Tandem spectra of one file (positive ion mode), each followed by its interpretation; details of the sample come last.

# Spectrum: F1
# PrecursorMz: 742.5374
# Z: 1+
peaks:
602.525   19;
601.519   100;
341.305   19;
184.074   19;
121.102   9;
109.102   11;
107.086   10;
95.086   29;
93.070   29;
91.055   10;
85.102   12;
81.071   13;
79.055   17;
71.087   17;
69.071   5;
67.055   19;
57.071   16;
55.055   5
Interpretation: Composition C41H77NO8P+; not identified further. Likely class: Glycerophospholipids. Estimated probability 1.00. RT 9.2 min.
Fragment ions: 55.055 C4H7+; 57.071 C4H9+; 67.055 C5H7+; 69.071 C5H9+; 71.087 C5H11+; 79.055 C6H7+; 81.071 C6H9+; 85.102 C6H13+; 91.055 C7H7+; 93.070 C7H9+; 95.086 C7H11+; 107.086 C8H11+; 109.102 C8H13+; 121.102 C9H13+; 184.074 C5H15NO4P+

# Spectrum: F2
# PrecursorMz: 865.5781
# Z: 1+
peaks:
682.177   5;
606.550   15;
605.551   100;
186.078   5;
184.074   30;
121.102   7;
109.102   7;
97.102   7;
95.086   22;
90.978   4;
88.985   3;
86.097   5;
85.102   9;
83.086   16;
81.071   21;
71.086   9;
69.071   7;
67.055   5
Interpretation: Composition C45H86O13P+; not identified further. RT 9.2 min.

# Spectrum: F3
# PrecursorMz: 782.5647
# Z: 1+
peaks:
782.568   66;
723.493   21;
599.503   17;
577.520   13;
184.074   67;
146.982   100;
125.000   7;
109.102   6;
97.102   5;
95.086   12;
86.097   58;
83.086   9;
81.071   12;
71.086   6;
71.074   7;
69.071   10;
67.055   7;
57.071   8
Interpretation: C42H82NNaO8P+; most likely C42H82NO8P as [M+Na]+. No structure assigned. Likely class: Glycerophospholipids. Estimated probability 0.73. RT 9.3 min.
Fragment ions: 57.071 C4H9+; 67.055 C5H7+; 69.071 C5H9+; 71.086 C5H11+; 81.071 C6H9+; 83.086 C6H11+; 86.097 C5H12N+; 95.086 C7H11+; 97.102 C7H13+; 109.102 C8H13+; 146.982 C2H5NaO4P+; 599.503 C37H68NaO4+; 782.568 C42H82NNaO8P+ (precursor)

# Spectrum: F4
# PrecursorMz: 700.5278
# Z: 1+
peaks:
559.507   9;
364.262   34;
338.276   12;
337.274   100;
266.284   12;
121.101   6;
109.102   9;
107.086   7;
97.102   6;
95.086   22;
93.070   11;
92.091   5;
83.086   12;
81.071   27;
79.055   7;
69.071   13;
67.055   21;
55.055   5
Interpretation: Composition C39H75NO7P+; not identified further. Likely class: Glycerophospholipids. Estimated probability 1.00. RT 9.3 min.
Fragment ions: 55.055 C4H7+; 67.055 C5H7+; 69.071 C5H9+; 79.055 C6H7+; 81.071 C6H9+; 83.086 C6H11+; 93.070 C7H9+; 95.086 C7H11+; 97.102 C7H13+; 107.086 C8H11+; 109.102 C8H13+; 121.101 C9H13+; 364.262 C18H39NO4P+

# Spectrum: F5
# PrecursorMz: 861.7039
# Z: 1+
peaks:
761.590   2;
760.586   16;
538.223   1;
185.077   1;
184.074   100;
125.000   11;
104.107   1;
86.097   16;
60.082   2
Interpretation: C48H98N2O8P+; most likely C48H94NO8P as [M+NH4]+. No structure assigned. Estimated probability 0.78. RT 9.3 min.
Fragment ions: 86.097 C5H12N+; 125.000 C2H6O4P+; 184.074 C5H15NO4P+; 760.586 C42H83NO8P+

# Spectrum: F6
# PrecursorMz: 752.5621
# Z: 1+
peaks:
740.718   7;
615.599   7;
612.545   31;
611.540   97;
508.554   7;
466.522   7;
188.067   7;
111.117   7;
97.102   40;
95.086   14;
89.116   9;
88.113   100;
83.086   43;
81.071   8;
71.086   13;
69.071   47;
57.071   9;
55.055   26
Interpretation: Tentatively the lipid LPE 38:5 (C43H78NO7P, [M+H]+). This scan alone may not settle the call. Estimated probability 0.68. RT 9.4 min.
Fragment ions: 55.055 C4H7+; 57.071 C4H9+; 69.071 C5H9+; 71.086 C5H11+; 81.071 C6H9+; 83.086 C6H11+; 88.113 C5H14N+; 95.086 C7H11+; 97.102 C7H13+; 111.117 C8H15+

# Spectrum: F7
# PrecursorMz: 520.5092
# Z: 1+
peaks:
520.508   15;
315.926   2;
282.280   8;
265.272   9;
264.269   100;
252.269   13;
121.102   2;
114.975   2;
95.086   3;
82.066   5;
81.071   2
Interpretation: Composition C34H66NO2+; not identified further. RT 9.4 min.

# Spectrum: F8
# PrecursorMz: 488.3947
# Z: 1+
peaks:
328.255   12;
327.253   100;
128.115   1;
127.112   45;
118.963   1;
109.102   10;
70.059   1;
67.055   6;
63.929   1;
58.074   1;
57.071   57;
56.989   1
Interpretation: Tentative composition C27H54NO6+. RT 9.4 min.

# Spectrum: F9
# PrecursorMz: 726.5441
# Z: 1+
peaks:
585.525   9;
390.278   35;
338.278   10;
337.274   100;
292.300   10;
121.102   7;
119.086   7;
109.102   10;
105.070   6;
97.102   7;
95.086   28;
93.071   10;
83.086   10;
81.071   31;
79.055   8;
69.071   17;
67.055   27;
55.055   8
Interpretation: Composition C41H77NO7P+; not identified further. Likely class: Glycerophospholipids. Estimated probability 1.00. RT 9.4 min.
Fragment ions: 55.055 C4H7+; 67.055 C5H7+; 69.071 C5H9+; 79.055 C6H7+; 81.071 C6H9+; 83.086 C6H11+; 93.071 C7H9+; 95.086 C7H11+; 97.102 C7H13+; 105.070 C8H9+; 109.102 C8H13+; 119.086 C9H11+; 121.102 C9H13+; 390.278 C20H41NO4P+

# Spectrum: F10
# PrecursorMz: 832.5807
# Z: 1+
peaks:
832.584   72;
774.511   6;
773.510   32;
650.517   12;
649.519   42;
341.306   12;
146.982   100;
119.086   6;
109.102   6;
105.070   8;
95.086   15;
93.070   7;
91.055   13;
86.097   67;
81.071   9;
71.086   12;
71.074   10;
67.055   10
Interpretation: C46H84NNaO8P+; most likely C46H84NO8P as [M+Na]+. No structure assigned. Likely class: Glycerophospholipids. Estimated probability 0.85. RT 9.5 min.
Fragment ions: 67.055 C5H7+; 71.086 C5H11+; 81.071 C6H9+; 86.097 C5H12N+; 91.055 C7H7+; 93.070 C7H9+; 95.086 C7H11+; 105.070 C8H9+; 109.102 C8H13+; 119.086 C9H11+; 146.982 C2H5NaO4P+; 341.306 C21H41O3+; 832.584 C46H84NNaO8P+ (precursor)

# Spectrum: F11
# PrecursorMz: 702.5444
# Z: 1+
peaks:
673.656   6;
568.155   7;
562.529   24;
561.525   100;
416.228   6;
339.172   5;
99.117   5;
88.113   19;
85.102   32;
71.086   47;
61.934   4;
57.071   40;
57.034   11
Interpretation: Probably LPE 34:2, C39H76NO7P, as [M+H]+. Estimated probability 0.72. RT 9.5 min.
Fragment ions: 57.034 C3H5O+; 57.071 C4H9+; 71.086 C5H11+; 85.102 C6H13+; 88.113 C5H14N+; 99.117 C7H15+; 561.525 C37H69O3+

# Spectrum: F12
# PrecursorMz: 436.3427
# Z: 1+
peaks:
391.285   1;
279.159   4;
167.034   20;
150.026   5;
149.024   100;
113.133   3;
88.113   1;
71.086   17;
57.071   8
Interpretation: C26H46NO4+; most likely C26H42O4 as [M+NH4]+. No structure assigned. Estimated probability 0.93. RT 9.5 min.
Chance of each structure for C26H42O4 [M+NH4]+: 11% Dinonyl phthalate, CCCCCCCCCOC(=O)c1ccccc1C(=O)OCCCCCCCCC; 5% Octyl decyl phthalate, CCCCCCCCCCOC(=O)c1ccccc1C(=O)OCCCCCCCC; 4% 1-O-heptyl 2-O-undecyl benzene-1,2-dicarboxylate, CCCCCCCCCCCOC(=O)c1ccccc1C(=O)OCCCCCCC; 3% bis(2-ethylheptyl) benzene-1,2-dicarboxylate, CCCCCC(CC)COC(=O)c1ccccc1C(=O)OCC(CC)CCCCC; 77% something else
Fragment ions: 57.071 C4H9+; 71.086 C5H11+; 149.024 C8H5O3+; 167.034 C8H7O4+

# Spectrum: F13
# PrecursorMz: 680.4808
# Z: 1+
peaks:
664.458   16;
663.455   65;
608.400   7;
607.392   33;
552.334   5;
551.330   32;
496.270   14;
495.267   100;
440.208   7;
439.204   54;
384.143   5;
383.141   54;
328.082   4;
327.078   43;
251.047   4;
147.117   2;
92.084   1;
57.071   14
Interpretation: [M+NH4]+ of C42H63O4P, probably Tris(2,4-di-tert-butylphenyl)phosphate, CC(C)(C)c1ccc(OP(=O)(Oc2ccc(C(C)(C)C)cc2C(C)(C)C)Oc2ccc(C(C)(C)C)cc2C(C)(C)C)c(C(C)(C)C)c1. Likely class: Organic phosphoric acids and derivatives. Estimated probability 0.86. RT 9.6 min.
Chance of each structure for C42H63O4P [M+NH4]+: 86% Tris(2,4-di-tert-butylphenyl)phosphate, CC(C)(C)c1ccc(OP(=O)(Oc2ccc(C(C)(C)C)cc2C(C)(C)C)Oc2ccc(C(C)(C)C)cc2C(C)(C)C)c(C(C)(C)C)c1; 14% something else
Fragment ions: 57.071 C4H9+ (piece *C(C)(C)C); 383.141 C22H24O4P+; 439.204 C26H32O4P+; 495.267 C30H40O4P+; 551.330 C34H48O4P+; 663.455 C42H64O4P+ (loss of NH3)

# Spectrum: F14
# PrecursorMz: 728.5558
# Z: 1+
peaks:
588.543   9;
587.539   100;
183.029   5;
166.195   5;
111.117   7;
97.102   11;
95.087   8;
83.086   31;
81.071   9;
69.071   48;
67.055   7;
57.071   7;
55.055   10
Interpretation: Composition C41H79NO7P+; not identified further. Likely class: Glycerophospholipids. Estimated probability 0.98. RT 9.6 min.
Fragment ions: 55.055 C4H7+; 57.071 C4H9+; 67.055 C5H7+; 69.071 C5H9+; 81.071 C6H9+; 83.086 C6H11+; 95.087 C7H11+; 97.102 C7H13+; 111.117 C8H15+

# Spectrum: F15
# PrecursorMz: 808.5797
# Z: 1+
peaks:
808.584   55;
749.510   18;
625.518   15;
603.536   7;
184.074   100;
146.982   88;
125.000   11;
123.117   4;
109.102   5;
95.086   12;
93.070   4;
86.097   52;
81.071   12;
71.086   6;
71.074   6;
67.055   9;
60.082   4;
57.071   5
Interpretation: Tentative composition C44H84NNaO8P+. Likely class: Glycerophospholipids. Estimated probability 0.81. RT 9.7 min.
Fragment ions: 57.071 C4H9+; 67.055 C5H7+; 71.086 C5H11+; 81.071 C6H9+; 86.097 C5H12N+; 95.086 C7H11+; 109.102 C8H13+; 146.982 C2H5NaO4P+; 625.518 C39H70NaO4+; 808.584 C44H84NNaO8P+ (precursor)

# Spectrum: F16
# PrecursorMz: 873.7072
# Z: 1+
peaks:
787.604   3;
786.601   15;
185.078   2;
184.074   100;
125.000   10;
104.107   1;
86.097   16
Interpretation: C49H98N2O8P+; most likely C49H94NO8P as [M+NH4]+. No structure assigned. Estimated probability 0.74. RT 9.7 min.
Fragment ions: 86.097 C5H12N+; 125.000 C2H6O4P+; 184.074 C5H15NO4P+

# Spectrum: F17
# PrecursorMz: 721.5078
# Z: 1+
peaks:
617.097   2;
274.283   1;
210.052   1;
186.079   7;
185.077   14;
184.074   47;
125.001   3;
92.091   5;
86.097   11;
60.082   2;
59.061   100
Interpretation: Fragments with one fitting formula: 86.097 C5H12N+, 59.061 C2H7N2+. RT 9.9 min.

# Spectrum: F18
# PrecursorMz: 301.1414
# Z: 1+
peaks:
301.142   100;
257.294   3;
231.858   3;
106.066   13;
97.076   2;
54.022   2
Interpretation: Tentative composition C14H17N6O2+. Estimated probability 0.51. RT 10.0 min.
Fragment ions: 97.076 C5H9N2+; 106.066 C7H8N+; 301.142 C14H17N6O2+ (precursor)

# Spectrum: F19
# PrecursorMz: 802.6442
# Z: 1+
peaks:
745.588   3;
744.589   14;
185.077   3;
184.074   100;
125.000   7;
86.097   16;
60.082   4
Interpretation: Tentatively the lipid SM 39:3;O3 (C44H85N2O7P, [M+NH4]+). Estimated probability 0.61. RT 10.0 min.
Fragment ions: 86.097 C5H12N+; 125.000 C2H6O4P+; 184.074 C5H15NO4P+

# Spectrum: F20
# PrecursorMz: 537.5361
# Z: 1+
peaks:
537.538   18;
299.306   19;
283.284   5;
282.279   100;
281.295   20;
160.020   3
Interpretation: Composition C34H69N2O2+; not identified further. RT 10.1 min.

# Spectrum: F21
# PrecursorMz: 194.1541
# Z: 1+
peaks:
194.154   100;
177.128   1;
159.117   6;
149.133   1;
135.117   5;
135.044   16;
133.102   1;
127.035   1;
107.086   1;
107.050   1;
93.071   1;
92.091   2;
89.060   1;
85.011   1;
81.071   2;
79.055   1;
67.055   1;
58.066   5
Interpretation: C12H20NO+; most likely C12H19NO as [M+H]+. No structure assigned. Estimated probability 0.73. RT 10.1 min.
Fragment ions: 58.066 C3H8N+; 67.055 C5H7+; 79.055 C6H7+; 81.071 C6H9+; 93.071 C7H9+; 107.050 C7H7O+ (loss of C5H13N); 107.086 C8H11+ (loss of C4H9NO); 133.102 C10H13+ (loss of C2H7NO); 135.117 C10H15+ (loss of C2H5NO); 149.133 C11H17+ (loss of CH3NO); 159.117 C12H15+ (loss of H2O + NH3); 177.128 C12H17O+ (loss of NH3); 194.154 C12H20NO+ (precursor)

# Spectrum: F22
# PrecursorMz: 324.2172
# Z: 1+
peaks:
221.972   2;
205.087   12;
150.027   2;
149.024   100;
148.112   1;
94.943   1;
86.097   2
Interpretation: [M+NH4]+ of C18H26O4; a weak lead is 2-O-(3-methylbutyl) 1-O-pentyl benzene-1,2-dicarboxylate, CCCCCOC(=O)c1ccccc1C(=O)OCCC(C)C or something close to it. Estimated probability 0.51. RT 10.2 min.
Fragment ions: 149.024 C8H5O3+

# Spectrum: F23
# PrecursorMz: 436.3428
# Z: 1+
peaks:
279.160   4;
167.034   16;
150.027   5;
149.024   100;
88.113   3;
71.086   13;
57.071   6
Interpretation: C26H46NO4+; most likely C26H42O4 as [M+NH4]+. No structure assigned. Likely class: Benzene and substituted derivatives. Estimated probability 0.93. RT 10.3 min.
Chance of each structure for C26H42O4 [M+NH4]+: 11% Dinonyl phthalate, CCCCCCCCCOC(=O)c1ccccc1C(=O)OCCCCCCCCC; 5% Octyl decyl phthalate, CCCCCCCCCCOC(=O)c1ccccc1C(=O)OCCCCCCCC; 4% 1-O-heptyl 2-O-undecyl benzene-1,2-dicarboxylate, CCCCCCCCCCCOC(=O)c1ccccc1C(=O)OCCCCCCC; 3% bis(2-ethylheptyl) benzene-1,2-dicarboxylate, CCCCCC(CC)COC(=O)c1ccccc1C(=O)OCC(CC)CCCCC; 77% something else
Fragment ions: 57.071 C4H9+; 71.086 C5H11+; 149.024 C8H5O3+; 167.034 C8H7O4+

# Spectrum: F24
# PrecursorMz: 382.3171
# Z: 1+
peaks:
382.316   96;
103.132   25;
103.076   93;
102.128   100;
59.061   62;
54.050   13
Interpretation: Fragments with one fitting formula: 103.076 C5H11O2+, 102.128 C6H16N+. RT 10.3 min.

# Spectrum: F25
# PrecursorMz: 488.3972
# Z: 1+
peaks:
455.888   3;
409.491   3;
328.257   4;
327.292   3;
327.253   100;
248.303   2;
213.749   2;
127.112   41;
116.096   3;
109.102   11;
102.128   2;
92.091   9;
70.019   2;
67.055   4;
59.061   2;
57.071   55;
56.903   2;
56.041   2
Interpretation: Tentative composition C27H54NO6+. RT 10.3 min.
Fragment ions: 57.071 C4H9+; 109.102 C8H13+; 127.112 C8H15O+

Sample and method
Source: Homo sapiens
Extract: chloroform/methanol (2:1)
Method: positive mode (ESI+)
Material: plasma
Data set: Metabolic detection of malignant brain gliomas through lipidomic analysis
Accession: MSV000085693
